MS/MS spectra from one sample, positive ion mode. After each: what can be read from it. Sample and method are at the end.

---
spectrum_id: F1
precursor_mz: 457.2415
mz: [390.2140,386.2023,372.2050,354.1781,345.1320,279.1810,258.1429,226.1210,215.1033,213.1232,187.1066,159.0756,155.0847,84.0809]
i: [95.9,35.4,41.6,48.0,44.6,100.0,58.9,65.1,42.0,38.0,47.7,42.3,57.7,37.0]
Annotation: Fragments with one fitting formula: 84.0809 C5H10N+. Commonly read as 84.0809 (lysine or pipecolate immonium), though other structures fit. Retention time: 31 s.

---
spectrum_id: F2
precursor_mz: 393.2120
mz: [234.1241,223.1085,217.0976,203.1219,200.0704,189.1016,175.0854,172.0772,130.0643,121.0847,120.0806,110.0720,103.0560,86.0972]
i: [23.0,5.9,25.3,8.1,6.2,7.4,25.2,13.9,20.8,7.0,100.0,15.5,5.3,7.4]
annotation: ["C12H16N3O2+ loss of C7H13NO3","C11H15N2O3+ loss of C8H14N2O2","C12H13N2O2+ loss of C7H16N2O3",null,"C12H10NO2+ loss of C7H19N3O3",null,null,null,null,null,"C8H10N+","C5H8N3+",null,"C5H12N+"]
Annotation: [M+H]+ of C19H28N4O5; a weak lead is Asn-Phe-Leu, CC(C)CC(NC(=O)C(Cc1ccccc1)NC(=O)C(N)CC(N)=O)C(=O)O or something close to it. (p = 0.52). Retention time: 203 s.
Chance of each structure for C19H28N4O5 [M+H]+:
Asn-Phe-Leu, CC(C)CC(NC(=O)C(Cc1ccccc1)NC(=O)C(N)CC(N)=O)C(=O)O (31%)
Asn-Phe-Ile, CCC(C)C(NC(=O)C(Cc1ccccc1)NC(=O)C(N)CC(N)=O)C(=O)O (9%)
other (60%)

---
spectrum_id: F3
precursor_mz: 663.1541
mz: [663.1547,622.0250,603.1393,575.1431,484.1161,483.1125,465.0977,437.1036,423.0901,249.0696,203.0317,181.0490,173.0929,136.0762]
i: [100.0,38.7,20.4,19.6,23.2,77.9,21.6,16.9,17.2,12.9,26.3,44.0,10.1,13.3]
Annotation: Fragments with one fitting formula: 173.0929 C7H13N2O3+, 136.0762 C8H10NO+. Commonly read as 136.0762 (tyrosine immonium), though other structures fit. Retention time: 224 s.

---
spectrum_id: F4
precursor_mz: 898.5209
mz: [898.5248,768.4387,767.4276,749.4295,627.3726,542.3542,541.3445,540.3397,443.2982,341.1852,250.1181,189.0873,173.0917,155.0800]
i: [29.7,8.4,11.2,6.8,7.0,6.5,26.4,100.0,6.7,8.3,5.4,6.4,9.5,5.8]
annotation: ["C41H72N9O13+ precursor","C37H62N5O12+ loss of C4H10N4O",null,"C33H61N6O13+ loss of C8H11N3",null,null,null,null,null,null,null,"C7H13N2O4+","C7H13N2O3+",null]
Annotation: Best ion formula, uncertain: C41H72N9O13+. (p = 0.57). Retention time: 224 s.

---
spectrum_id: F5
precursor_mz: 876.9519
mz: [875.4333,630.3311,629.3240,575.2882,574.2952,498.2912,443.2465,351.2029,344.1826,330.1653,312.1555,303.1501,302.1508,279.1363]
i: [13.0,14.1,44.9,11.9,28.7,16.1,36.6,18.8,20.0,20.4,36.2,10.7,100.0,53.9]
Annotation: Unknown. Retention time: 246 s.

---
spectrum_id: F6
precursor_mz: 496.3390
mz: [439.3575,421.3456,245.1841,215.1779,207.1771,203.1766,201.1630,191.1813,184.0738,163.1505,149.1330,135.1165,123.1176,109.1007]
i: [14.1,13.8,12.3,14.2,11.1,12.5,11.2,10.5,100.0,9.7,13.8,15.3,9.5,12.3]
annotation: [null,"C23H50O4P+ loss of CHNO3",null,null,null,null,null,null,"C5H15NO4P+",null,"C11H17+","C10H15+","C9H15+","C8H13+"]
Annotation: Ion formula C24H51NO7P+; adduct and structure open. A better scan would help confirm this. (p = 0.96). Retention time: 389 s.

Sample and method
Organism: Acinonyx jubatus
Instrument: maXis
Study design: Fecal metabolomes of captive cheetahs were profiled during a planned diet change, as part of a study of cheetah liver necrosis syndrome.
Extract: 50% methanol
Method: C18 UHPLC, maXis Q-TOF, positive mode
Treatment: diet transition phase 3
Material: feces
Dataset: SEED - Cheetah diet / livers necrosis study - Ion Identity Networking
